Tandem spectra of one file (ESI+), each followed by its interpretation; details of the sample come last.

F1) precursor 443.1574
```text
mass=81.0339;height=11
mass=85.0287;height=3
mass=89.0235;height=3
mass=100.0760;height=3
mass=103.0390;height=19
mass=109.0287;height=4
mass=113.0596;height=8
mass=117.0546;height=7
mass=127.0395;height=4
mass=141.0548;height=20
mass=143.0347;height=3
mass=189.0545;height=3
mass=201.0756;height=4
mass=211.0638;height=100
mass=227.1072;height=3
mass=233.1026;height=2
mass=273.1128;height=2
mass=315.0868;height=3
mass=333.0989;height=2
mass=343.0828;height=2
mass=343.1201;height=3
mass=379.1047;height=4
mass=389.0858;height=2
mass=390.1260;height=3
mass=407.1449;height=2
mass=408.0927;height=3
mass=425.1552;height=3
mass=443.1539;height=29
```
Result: Small ions: 141.0548 C7H9O3+, 117.0546 C5H9O3+, 113.0596 C6H9O2+, 103.0390 C4H7O3+, 81.0339 C5H5O+. Observed at 2.2 min.

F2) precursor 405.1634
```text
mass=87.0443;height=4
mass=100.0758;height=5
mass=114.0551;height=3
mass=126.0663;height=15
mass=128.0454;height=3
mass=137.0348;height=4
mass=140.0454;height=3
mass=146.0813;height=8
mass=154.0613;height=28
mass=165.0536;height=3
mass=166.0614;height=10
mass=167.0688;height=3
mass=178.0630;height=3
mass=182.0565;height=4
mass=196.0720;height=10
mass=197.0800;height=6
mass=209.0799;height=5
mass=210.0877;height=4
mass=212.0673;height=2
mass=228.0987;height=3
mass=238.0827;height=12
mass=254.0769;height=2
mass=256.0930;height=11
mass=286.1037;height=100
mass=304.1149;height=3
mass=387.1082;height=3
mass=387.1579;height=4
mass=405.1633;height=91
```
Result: Small ions: 154.0613 C6H8N3O2+, 146.0813 C6H12NO3+, 126.0663 C5H8N3O+, 100.0758 C5H10NO+. Observed at 3.1 min.

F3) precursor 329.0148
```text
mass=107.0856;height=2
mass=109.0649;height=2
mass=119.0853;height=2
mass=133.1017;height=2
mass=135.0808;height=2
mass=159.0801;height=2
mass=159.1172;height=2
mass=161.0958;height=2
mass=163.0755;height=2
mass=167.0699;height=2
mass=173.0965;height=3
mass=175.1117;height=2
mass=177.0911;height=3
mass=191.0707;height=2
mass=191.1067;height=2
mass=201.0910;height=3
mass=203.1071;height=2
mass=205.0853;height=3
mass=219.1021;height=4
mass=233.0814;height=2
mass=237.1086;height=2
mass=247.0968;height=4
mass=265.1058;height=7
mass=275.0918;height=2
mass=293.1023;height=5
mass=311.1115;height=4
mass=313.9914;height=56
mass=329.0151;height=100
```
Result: Tentative formulas, best first: C13H13O6S2+ (50% of fragment height). Observed at 4.0 min.

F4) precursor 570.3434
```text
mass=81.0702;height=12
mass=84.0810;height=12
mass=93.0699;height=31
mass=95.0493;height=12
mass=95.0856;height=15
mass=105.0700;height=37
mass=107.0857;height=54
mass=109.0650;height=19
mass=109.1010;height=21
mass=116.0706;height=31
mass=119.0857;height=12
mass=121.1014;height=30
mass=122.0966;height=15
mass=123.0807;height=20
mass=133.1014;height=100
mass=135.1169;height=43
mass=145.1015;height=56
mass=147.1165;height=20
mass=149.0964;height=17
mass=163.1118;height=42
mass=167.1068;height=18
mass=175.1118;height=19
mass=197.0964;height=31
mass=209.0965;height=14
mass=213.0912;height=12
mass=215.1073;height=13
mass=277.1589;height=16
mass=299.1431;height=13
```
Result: Best ion formula, uncertain: C33H48NO7+. Estimated probability 0.57. Observed at 9.0 min.
Assigned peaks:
- 299.1431 = C22H19O+
- 277.1589 = C20H21O+
- 215.1073 = C14H15O2+
- 213.0912 = C14H13O2+
- 209.0965 = C15H13O+
- 197.0964 = C14H13O+
- 175.1118 = C12H15O+
- 167.1068 = C10H15O2+
- 163.1118 = C11H15O+
- 149.0964 = C10H13O+
- 147.1165 = C11H15+
- 135.1169 = C10H15+
- 133.1014 = C10H13+
- 123.0807 = C8H11O+
- 122.0966 = C8H12N+
- 121.1014 = C9H13+
- 119.0857 = C9H11+
- 116.0706 = C5H10NO2+
- 109.1010 = C8H13+
- 109.0650 = C7H9O+
- 107.0857 = C8H11+
- 105.0700 = C8H9+
- 95.0856 = C7H11+
- 95.0493 = C6H7O+
- 93.0699 = C7H9+
- 84.0810 = C5H10N+
- 81.0702 = C6H9+

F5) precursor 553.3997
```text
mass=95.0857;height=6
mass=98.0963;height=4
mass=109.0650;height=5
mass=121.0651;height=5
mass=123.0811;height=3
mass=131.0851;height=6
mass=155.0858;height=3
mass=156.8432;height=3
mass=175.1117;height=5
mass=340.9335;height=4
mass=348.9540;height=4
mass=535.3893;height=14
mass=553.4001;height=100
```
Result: Best ion formula, uncertain: C34H53N2O4+. Estimated probability 0.69. Observed at 9.4 min.
Assigned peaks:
- 553.4001 = precursor
- 535.3893 = C34H51N2O3+ loss of H2O
- 175.1117 = C12H15O+
- 155.0858 = C12H11+
- 131.0851 = C10H11+
- 123.0811 = C8H11O+
- 121.0651 = C8H9O+
- 109.0650 = C7H9O+
- 98.0963 = C6H12N+
- 95.0857 = C7H11+

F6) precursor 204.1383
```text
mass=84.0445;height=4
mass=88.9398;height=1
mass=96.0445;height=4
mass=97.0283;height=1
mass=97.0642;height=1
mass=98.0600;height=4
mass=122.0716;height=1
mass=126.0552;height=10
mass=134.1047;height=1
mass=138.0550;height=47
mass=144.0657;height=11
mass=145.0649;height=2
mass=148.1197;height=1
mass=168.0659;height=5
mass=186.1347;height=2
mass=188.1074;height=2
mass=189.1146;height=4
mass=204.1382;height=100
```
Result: Best ion formula, uncertain: C13H18NO+. Observed at 10.3 min.

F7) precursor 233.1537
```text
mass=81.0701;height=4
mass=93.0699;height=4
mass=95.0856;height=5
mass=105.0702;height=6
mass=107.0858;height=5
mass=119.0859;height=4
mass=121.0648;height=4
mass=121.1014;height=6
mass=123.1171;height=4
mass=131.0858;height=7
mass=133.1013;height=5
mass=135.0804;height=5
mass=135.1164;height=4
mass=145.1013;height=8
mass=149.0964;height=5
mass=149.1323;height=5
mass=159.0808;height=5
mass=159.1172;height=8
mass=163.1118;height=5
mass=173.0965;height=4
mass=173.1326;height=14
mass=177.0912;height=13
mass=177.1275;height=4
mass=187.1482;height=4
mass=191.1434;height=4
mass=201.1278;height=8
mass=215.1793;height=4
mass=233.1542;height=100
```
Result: Composition C15H21O2+; not identified further. A better scan would help confirm this. Estimated probability 0.98. Observed at 10.6 min.
Assigned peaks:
- 233.1542 = precursor
- 201.1278 = C14H17O+ loss of CH4O
- 191.1434 = C13H19O+ loss of C2H2O
- 187.1482 = C14H19+ loss of CH2O2
- 177.1275 = C12H17O+ loss of C3H4O
- 177.0912 = C11H13O2+ loss of C4H8
- 173.1326 = C13H17+ loss of C2H4O2
- 173.0965 = C12H13O+ loss of C3H8O
- 163.1118 = C11H15O+ loss of C4H6O
- 159.1172 = C12H15+ loss of C3H6O2
- 159.0808 = C11H11O+ loss of C4H10O
- 149.1323 = C11H17+ loss of C4H4O2
- 149.0964 = C10H13O+ loss of C5H8O
- 135.1164 = C10H15+ loss of C5H6O2
- 135.0804 = C9H11O+ loss of C6H10O
- 133.1013 = C10H13+ loss of C5H8O2
- 131.0858 = C10H11+ loss of C5H10O2
- 123.1171 = C9H15+ loss of C6H6O2
- 121.1014 = C9H13+ loss of C6H8O2
- 121.0648 = C8H9O+ loss of C7H12O
- 119.0859 = C9H11+ loss of C6H10O2
- 107.0858 = C8H11+ loss of C7H10O2
- 105.0702 = C8H9+ loss of C7H12O2
- 95.0856 = C7H11+ loss of C8H10O2
- 93.0699 = C7H9+ loss of C8H12O2
- 81.0701 = C6H9+ loss of C9H12O2

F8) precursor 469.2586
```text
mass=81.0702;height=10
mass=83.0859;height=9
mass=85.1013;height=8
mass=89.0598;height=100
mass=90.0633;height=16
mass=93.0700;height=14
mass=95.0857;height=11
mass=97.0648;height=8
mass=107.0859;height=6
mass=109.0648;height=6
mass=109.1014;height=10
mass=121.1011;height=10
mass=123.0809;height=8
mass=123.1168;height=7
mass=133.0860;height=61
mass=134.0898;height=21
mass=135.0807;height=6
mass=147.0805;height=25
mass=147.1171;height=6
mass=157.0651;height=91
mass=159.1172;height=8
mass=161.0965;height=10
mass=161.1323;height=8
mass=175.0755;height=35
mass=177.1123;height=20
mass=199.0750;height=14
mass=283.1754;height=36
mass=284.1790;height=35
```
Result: Best ion formula, uncertain: C28H37O6+. Estimated probability 0.59. Observed at 10.8 min.
Assigned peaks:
- 199.0750 = C13H11O2+
- 175.0755 = C11H11O2+
- 161.1323 = C12H17+
- 161.0965 = C11H13O+
- 159.1172 = C12H15+
- 157.0651 = C11H9O+
- 147.1171 = C11H15+
- 147.0805 = C10H11O+
- 135.0807 = C9H11O+
- 123.1168 = C9H15+
- 123.0809 = C8H11O+
- 121.1011 = C9H13+
- 109.1014 = C8H13+
- 109.0648 = C7H9O+
- 107.0859 = C8H11+
- 97.0648 = C6H9O+
- 95.0857 = C7H11+
- 93.0700 = C7H9+
- 85.1013 = C6H13+
- 83.0859 = C6H11+
- 81.0702 = C6H9+

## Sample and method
Source given for the study: environmental samples
Instrument: Q Exactive
Preparation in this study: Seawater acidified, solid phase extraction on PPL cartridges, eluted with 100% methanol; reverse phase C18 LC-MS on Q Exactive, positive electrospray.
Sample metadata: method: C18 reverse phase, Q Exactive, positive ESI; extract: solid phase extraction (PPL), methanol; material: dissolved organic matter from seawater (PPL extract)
Title: Lab ETNP 2017 and 2018
Keywords: DOM, marine metabolomes
